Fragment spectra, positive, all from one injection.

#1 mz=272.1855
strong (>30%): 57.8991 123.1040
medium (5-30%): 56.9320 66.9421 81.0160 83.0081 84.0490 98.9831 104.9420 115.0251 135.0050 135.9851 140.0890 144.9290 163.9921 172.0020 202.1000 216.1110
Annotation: Ion formula C14H26NO4+; adduct and structure open. A better scan would help confirm this. Some main peaks are unassigned, so the spectrum may be mixed. Observed at 6.2 min.

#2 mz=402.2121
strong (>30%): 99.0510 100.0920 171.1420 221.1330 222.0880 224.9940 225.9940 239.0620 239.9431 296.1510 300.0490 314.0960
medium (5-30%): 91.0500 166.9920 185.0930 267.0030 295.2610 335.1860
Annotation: Reads as siloxane background ion. A better scan would help confirm this. Estimated probability 0.93. Observed at 6.2 min.

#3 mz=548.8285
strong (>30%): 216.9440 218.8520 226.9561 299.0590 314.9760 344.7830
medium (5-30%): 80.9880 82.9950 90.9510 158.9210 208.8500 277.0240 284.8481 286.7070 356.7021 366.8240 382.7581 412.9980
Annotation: Reads as inorganic or metal-containing ion. Estimated probability 0.65. Observed at 6.2 min.

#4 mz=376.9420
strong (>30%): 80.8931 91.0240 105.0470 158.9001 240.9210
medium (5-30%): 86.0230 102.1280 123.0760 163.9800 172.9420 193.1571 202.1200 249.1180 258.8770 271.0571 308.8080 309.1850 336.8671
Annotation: Formula: undetermined. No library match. Observed at 6.2 min.

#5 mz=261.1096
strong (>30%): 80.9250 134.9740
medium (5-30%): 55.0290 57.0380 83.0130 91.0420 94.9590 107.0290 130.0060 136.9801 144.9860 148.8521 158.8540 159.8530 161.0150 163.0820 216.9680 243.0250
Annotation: Formula: undetermined. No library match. Observed at 6.2 min.

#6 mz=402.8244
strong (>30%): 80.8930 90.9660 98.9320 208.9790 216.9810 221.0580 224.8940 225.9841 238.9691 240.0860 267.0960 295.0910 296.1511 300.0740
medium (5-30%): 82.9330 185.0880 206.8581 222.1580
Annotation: Reads as inorganic or metal-containing ion. A better scan would help confirm this. Estimated probability 0.77. Observed at 6.2 min.

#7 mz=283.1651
strong (>30%): 88.0870 142.0650 [C10H8N+] 143.0850 [C11H11+]
medium (5-30%): 54.9420 57.0080 81.0900 83.0261 86.1060 89.0581 123.1261 177.9270 202.0731
weak (<5%): 55.9541 57.9010 84.1100 145.1350 225.9260 249.1241
Annotation: Ion formula probably C14H23N2O4+. A better scan would help confirm this. Estimated probability 0.73. Observed at 6.2 min.
Chance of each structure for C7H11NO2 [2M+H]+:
  1-morpholin-4-ylprop-2-en-1-one, C=CC(=O)N1CCOCC1 24%
  none of these 76%

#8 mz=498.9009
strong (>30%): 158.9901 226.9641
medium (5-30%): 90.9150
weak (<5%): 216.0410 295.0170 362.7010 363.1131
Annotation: Likely salt cluster ion: C7H3O10F6Na6+. A better scan would help confirm this. Estimated probability 0.94. Observed at 6.2 min.

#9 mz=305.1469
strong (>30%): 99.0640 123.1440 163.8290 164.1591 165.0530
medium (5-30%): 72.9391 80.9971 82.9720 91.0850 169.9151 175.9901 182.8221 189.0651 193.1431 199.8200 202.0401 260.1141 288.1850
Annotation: Ion formula C14H22N2NaO4+; adduct and structure open. A better scan would help confirm this. Some main peaks are unassigned, so the spectrum may be mixed. Observed at 6.2 min.

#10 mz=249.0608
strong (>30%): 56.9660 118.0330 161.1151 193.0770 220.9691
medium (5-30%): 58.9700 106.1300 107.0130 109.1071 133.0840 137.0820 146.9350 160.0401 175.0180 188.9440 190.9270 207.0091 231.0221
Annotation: Formula: undetermined. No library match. Observed at 6.2 min.

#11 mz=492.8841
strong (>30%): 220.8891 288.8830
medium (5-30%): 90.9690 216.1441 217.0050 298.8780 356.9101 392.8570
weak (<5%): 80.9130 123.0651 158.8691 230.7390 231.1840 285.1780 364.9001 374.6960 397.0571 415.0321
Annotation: Reads as inorganic or metal-containing ion. Estimated probability 0.65. Observed at 6.2 min.

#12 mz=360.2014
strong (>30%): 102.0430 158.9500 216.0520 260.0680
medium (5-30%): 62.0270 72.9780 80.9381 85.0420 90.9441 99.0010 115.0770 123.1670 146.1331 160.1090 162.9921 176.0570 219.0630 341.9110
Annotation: Ion formula C17H30NO7+; adduct and structure open. A better scan would help confirm this. Some main peaks are unassigned, so the spectrum may be mixed. Observed at 6.2 min.

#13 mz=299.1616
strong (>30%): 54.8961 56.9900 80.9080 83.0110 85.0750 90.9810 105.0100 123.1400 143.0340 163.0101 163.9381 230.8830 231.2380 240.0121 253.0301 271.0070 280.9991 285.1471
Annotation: Formula: undetermined. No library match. Observed at 6.2 min.

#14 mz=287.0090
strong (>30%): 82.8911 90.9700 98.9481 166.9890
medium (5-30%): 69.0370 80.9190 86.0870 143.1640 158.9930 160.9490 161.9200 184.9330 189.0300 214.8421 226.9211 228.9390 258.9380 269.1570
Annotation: Reads as inorganic or metal-containing ion. Estimated probability 0.65. Observed at 6.2 min.

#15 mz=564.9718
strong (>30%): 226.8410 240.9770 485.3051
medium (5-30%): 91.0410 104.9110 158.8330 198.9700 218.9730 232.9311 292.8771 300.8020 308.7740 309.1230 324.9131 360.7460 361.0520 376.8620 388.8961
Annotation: Reads as inorganic or metal-containing ion. Estimated probability 0.65. Observed at 6.2 min.

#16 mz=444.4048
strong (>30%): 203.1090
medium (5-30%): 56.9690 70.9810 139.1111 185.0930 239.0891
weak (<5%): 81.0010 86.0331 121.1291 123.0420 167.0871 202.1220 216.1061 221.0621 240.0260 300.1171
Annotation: Ion formula C26H54NO4+; adduct and structure open. A better scan would help confirm this. Some main peaks are unassigned, so the spectrum may be mixed. Observed at 6.2 min.

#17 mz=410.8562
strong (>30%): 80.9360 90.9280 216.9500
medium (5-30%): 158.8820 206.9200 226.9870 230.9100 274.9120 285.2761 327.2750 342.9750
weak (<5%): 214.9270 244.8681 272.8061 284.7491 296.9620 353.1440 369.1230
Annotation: Reads as inorganic or metal-containing ion. Estimated probability 0.65. Observed at 6.2 min.

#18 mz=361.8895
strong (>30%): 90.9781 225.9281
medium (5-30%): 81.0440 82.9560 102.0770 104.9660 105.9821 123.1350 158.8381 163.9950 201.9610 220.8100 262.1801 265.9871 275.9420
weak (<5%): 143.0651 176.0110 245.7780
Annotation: Reads as inorganic or metal-containing ion. A better scan would help confirm this. Estimated probability 0.78. Observed at 6.2 min.

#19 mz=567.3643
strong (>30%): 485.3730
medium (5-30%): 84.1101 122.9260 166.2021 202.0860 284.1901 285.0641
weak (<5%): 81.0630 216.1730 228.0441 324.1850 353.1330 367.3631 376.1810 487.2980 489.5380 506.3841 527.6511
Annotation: Ion formula probably C30H51N2O8+. Observed at 6.2 min.

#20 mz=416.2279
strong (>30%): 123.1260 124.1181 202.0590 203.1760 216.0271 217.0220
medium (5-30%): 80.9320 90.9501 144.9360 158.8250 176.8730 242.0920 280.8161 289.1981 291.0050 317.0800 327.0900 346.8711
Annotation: Ion formula C20H34NO8+; adduct and structure open. A better scan would help confirm this. Some main peaks are unassigned, so the spectrum may be mixed. Observed at 6.2 min.

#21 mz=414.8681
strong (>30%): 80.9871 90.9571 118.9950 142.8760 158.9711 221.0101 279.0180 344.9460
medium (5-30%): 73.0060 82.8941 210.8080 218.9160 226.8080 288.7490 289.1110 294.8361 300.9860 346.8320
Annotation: Reads as inorganic or metal-containing ion. A better scan would help confirm this. Estimated probability 0.78. Observed at 6.2 min.

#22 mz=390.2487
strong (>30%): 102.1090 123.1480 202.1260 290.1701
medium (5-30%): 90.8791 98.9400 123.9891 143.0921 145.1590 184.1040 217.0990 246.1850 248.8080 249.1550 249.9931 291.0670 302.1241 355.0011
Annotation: Formula: undetermined. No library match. Observed at 6.2 min.

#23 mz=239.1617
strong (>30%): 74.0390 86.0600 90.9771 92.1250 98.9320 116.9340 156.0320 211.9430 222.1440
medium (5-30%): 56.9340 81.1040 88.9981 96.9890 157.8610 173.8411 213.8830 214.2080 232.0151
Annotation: Formula: undetermined. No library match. Observed at 6.2 min.

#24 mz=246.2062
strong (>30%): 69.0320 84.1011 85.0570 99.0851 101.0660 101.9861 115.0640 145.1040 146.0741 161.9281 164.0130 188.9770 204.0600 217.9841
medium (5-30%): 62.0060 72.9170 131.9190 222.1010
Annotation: Ion formula probably C13H28NO3+. Some main peaks are unassigned, so the spectrum may be mixed. Observed at 6.2 min.

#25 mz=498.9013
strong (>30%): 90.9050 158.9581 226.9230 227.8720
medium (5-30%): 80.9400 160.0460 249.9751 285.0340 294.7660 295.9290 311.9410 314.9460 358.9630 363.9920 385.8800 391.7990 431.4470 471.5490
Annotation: Reads as inorganic or metal-containing ion. Estimated probability 0.65. Observed at 6.2 min.

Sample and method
Sample origin: Homo sapiens
Instrument: Orbitrap Eclipse
Material: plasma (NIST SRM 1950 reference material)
Method: MS/MS in quadrupole linear ion trap
Study: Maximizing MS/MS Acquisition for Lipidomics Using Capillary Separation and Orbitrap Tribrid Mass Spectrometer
